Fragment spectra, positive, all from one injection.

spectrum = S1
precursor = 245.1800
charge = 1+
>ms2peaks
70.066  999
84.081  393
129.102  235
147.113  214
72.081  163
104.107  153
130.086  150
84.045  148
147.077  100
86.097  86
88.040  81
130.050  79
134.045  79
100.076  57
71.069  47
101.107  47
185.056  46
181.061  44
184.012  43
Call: By mass alone: 86.097 C5H12N+, 84.081 C5H10N+, 72.081 C4H10N+, 70.066 C4H8N+. Commonly read as 84.081 (lysine or pipecolate immonium), 70.066 (proline immonium), though other structures fit. tR 0.3 min.

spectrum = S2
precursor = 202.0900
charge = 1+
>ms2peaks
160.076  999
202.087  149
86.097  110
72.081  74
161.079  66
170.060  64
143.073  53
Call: By mass alone: 86.097 C5H12N+, 72.081 C4H10N+. tR 2.3 min.

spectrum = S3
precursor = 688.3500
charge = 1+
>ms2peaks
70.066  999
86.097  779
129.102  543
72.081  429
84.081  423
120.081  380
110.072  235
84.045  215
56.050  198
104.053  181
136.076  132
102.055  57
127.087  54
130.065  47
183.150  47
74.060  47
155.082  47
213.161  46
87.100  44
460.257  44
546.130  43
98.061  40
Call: By mass alone: 136.076 C8H10NO+, 129.102 C6H13N2O+, 127.087 C6H11N2O+, 120.081 C8H10N+, 110.072 C5H8N3+, 102.055 C4H8NO2+, 86.097 C5H12N+, 84.081 C5H10N+, 84.045 C4H6NO+, 72.081 C4H10N+, 70.066 C4H8N+, 56.050 C3H6N+. Commonly read as 120.081 (phenylalanine immonium), 110.072 (histidine immonium), 86.097 (leucine or isoleucine immonium), though other structures fit. tR 3.4 min.

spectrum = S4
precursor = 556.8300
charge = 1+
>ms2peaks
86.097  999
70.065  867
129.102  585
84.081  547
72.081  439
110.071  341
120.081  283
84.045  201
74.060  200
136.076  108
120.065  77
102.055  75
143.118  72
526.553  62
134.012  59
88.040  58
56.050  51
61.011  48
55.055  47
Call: By mass alone: 143.118 C7H15N2O+, 129.102 C6H13N2O+, 120.081 C8H10N+, 120.065 C4H10NO3+, 110.071 C5H8N3+, 102.055 C4H8NO2+, 88.040 C3H6NO2+, 86.097 C5H12N+, 84.081 C5H10N+, 84.045 C4H6NO+, 74.060 C3H8NO+, 72.081 C4H10N+, 70.065 C4H8N+, 56.050 C3H6N+. Commonly read as 120.081 (phenylalanine immonium), 110.071 (histidine immonium), 86.097 (leucine or isoleucine immonium), though other structures fit. tR 3.6 min.

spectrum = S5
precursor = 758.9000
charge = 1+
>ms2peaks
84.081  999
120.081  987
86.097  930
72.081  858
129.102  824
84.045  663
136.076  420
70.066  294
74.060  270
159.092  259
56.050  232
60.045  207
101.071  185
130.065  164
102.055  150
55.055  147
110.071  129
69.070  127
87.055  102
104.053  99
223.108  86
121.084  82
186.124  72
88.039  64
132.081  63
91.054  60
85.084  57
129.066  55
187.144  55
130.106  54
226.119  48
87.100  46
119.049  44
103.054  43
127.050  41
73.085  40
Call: By mass alone: 159.092 C10H11N2+, 136.076 C8H10NO+, 132.081 C9H10N+, 130.065 C9H8N+, 129.102 C6H13N2O+, 129.066 C5H9N2O2+, 120.081 C8H10N+, 110.071 C5H8N3+, 102.055 C4H8NO2+, 101.071 C4H9N2O+, 91.054 C7H7+, 88.039 C3H6NO2+, 87.055 C3H7N2O+, 86.097 C5H12N+, 84.081 C5H10N+, 84.045 C4H6NO+, 74.060 C3H8NO+, 72.081 C4H10N+, 70.066 C4H8N+, 69.070 C5H9+, 60.045 C2H6NO+, 56.050 C3H6N+, 55.055 C4H7+. Commonly read as 159.092 (tryptophan immonium), 136.076 (tyrosine immonium), 130.065 (indole methylene), though other structures fit. tR 3.9 min.

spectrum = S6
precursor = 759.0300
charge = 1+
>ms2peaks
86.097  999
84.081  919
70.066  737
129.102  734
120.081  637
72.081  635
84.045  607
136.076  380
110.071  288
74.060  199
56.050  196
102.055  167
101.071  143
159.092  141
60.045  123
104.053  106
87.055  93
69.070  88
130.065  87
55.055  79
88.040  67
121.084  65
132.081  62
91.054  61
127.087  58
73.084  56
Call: By mass alone: 159.092 C10H11N2+, 136.076 C8H10NO+, 132.081 C9H10N+, 130.065 C9H8N+, 129.102 C6H13N2O+, 127.087 C6H11N2O+, 120.081 C8H10N+, 110.071 C5H8N3+, 102.055 C4H8NO2+, 101.071 C4H9N2O+, 91.054 C7H7+, 88.040 C3H6NO2+, 87.055 C3H7N2O+, 86.097 C5H12N+, 84.081 C5H10N+, 84.045 C4H6NO+, 74.060 C3H8NO+, 72.081 C4H10N+, 70.066 C4H8N+, 69.070 C5H9+, 60.045 C2H6NO+, 56.050 C3H6N+, 55.055 C4H7+. Commonly read as 136.076 (tyrosine immonium), 120.081 (phenylalanine immonium), 110.071 (histidine immonium), though other structures fit. tR 4.2 min.

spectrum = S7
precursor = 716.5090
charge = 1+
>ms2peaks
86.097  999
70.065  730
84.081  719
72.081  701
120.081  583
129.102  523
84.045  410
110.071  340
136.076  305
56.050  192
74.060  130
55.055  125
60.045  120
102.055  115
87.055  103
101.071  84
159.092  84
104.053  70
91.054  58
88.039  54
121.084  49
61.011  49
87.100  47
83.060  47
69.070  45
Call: By mass alone: 159.092 C10H11N2+, 136.076 C8H10NO+, 129.102 C6H13N2O+, 120.081 C8H10N+, 110.071 C5H8N3+, 102.055 C4H8NO2+, 101.071 C4H9N2O+, 91.054 C7H7+, 88.039 C3H6NO2+, 87.055 C3H7N2O+, 86.097 C5H12N+, 84.081 C5H10N+, 84.045 C4H6NO+, 74.060 C3H8NO+, 72.081 C4H10N+, 70.065 C4H8N+, 60.045 C2H6NO+, 56.050 C3H6N+, 55.055 C4H7+. Commonly read as 136.076 (tyrosine immonium), 120.081 (phenylalanine immonium), 110.071 (histidine immonium), though other structures fit. tR 4.5 min.

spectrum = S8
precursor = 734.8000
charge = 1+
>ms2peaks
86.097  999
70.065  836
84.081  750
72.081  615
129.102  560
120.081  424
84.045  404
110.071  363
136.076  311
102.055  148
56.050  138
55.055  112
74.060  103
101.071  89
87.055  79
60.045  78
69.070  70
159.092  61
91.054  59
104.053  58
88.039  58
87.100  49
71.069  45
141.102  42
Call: By mass alone: 159.092 C10H11N2+, 136.076 C8H10NO+, 129.102 C6H13N2O+, 120.081 C8H10N+, 110.071 C5H8N3+, 102.055 C4H8NO2+, 101.071 C4H9N2O+, 91.054 C7H7+, 88.039 C3H6NO2+, 87.055 C3H7N2O+, 86.097 C5H12N+, 84.081 C5H10N+, 84.045 C4H6NO+, 74.060 C3H8NO+, 72.081 C4H10N+, 70.065 C4H8N+, 69.070 C5H9+, 60.045 C2H6NO+, 56.050 C3H6N+, 55.055 C4H7+. Commonly read as 136.076 (tyrosine immonium), 120.081 (phenylalanine immonium), 110.071 (histidine immonium), though other structures fit. tR 4.5 min.

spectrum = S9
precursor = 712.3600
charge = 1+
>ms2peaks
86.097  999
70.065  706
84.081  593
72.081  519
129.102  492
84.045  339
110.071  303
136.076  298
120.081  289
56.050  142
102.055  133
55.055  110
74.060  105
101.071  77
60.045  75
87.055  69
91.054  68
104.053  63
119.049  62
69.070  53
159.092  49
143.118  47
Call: Ranked ion formulas (unconfirmed): C41H50N3O8+, score 0.10. By mass alone: 136.076 C8H10NO+, 129.102 C6H13N2O+, 120.081 C8H10N+, 110.071 C5H8N3+, 102.055 C4H8NO2+, 101.071 C4H9N2O+, 91.054 C7H7+, 87.055 C3H7N2O+, 86.097 C5H12N+, 84.081 C5H10N+, 84.045 C4H6NO+, 74.060 C3H8NO+, 72.081 C4H10N+, 70.065 C4H8N+, 69.070 C5H9+, 60.045 C2H6NO+, 56.050 C3H6N+, 55.055 C4H7+. Commonly read as 136.076 (tyrosine immonium), 120.081 (phenylalanine immonium), 110.071 (histidine immonium), though other structures fit. tR 4.6 min.

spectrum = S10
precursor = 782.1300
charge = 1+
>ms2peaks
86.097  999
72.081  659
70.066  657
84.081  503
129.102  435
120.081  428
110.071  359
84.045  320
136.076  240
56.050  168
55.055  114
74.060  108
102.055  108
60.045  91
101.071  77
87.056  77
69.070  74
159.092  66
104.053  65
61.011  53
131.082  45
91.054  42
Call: By mass alone: 159.092 C10H11N2+, 136.076 C8H10NO+, 129.102 C6H13N2O+, 120.081 C8H10N+, 110.071 C5H8N3+, 102.055 C4H8NO2+, 101.071 C4H9N2O+, 87.056 C3H7N2O+, 86.097 C5H12N+, 84.081 C5H10N+, 84.045 C4H6NO+, 74.060 C3H8NO+, 72.081 C4H10N+, 70.066 C4H8N+, 69.070 C5H9+, 60.045 C2H6NO+, 56.050 C3H6N+, 55.055 C4H7+. Commonly read as 136.076 (tyrosine immonium), 120.081 (phenylalanine immonium), 110.071 (histidine immonium), though other structures fit. tR 5.0 min.

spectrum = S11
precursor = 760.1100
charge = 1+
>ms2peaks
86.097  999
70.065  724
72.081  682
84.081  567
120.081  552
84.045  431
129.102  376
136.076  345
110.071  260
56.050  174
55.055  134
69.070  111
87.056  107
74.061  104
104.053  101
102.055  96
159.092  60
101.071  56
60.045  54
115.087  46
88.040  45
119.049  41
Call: By mass alone: 159.092 C10H11N2+, 136.076 C8H10NO+, 120.081 C8H10N+, 110.071 C5H8N3+, 102.055 C4H8NO2+, 101.071 C4H9N2O+, 87.056 C3H7N2O+, 86.097 C5H12N+, 84.081 C5H10N+, 84.045 C4H6NO+, 74.061 C3H8NO+, 72.081 C4H10N+, 70.065 C4H8N+, 69.070 C5H9+, 60.045 C2H6NO+, 56.050 C3H6N+, 55.055 C4H7+. Commonly read as 136.076 (tyrosine immonium), 120.081 (phenylalanine immonium), 110.071 (histidine immonium), though other structures fit. tR 5.3 min.

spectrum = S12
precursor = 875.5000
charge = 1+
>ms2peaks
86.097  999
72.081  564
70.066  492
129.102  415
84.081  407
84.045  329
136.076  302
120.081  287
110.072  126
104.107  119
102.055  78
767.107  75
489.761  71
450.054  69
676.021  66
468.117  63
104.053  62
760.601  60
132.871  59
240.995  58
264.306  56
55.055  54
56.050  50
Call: By mass alone: 136.076 C8H10NO+, 129.102 C6H13N2O+, 120.081 C8H10N+, 110.072 C5H8N3+, 104.107 C5H14NO+, 102.055 C4H8NO2+, 86.097 C5H12N+, 84.081 C5H10N+, 84.045 C4H6NO+, 72.081 C4H10N+, 70.066 C4H8N+, 56.050 C3H6N+, 55.055 C4H7+. Commonly read as 136.076 (tyrosine immonium), 120.081 (phenylalanine immonium), 86.097 (leucine or isoleucine immonium), though other structures fit. tR 6.0 min.

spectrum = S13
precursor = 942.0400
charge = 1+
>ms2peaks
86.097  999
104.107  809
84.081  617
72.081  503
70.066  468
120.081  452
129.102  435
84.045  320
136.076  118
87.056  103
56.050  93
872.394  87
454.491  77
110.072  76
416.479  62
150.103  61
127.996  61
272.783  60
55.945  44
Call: By mass alone: 150.103 C8H12N3+, 136.076 C8H10NO+, 129.102 C6H13N2O+, 120.081 C8H10N+, 110.072 C5H8N3+, 104.107 C5H14NO+, 87.056 C3H7N2O+, 86.097 C5H12N+, 84.081 C5H10N+, 84.045 C4H6NO+, 72.081 C4H10N+, 70.066 C4H8N+, 56.050 C3H6N+. Commonly read as 120.081 (phenylalanine immonium), 104.107 (choline), 86.097 (leucine or isoleucine immonium), though other structures fit. tR 6.2 min.

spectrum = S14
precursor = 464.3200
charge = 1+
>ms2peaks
292.300  999 C20H38N+
310.311  579 C20H40NO+
446.304  270
464.314  107
95.086  81 C7H11+
83.086  69 C6H11+
84.081  67 C5H10N+
293.301  58
120.076  58
134.004  54
80.981  53
216.896  53
107.969  53
112.076  52 C6H10NO+
52.918  49
Call: Best ion formula, uncertain: C27H46NO3S+. The call may need more than this one scan. (p = 0.58). tR 6.4 min.

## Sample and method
Source: Mus musculus
MS platform: Q Exactive
Sample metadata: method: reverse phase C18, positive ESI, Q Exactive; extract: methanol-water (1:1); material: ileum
Data set: ABX 3D Mouse Plates 1-16
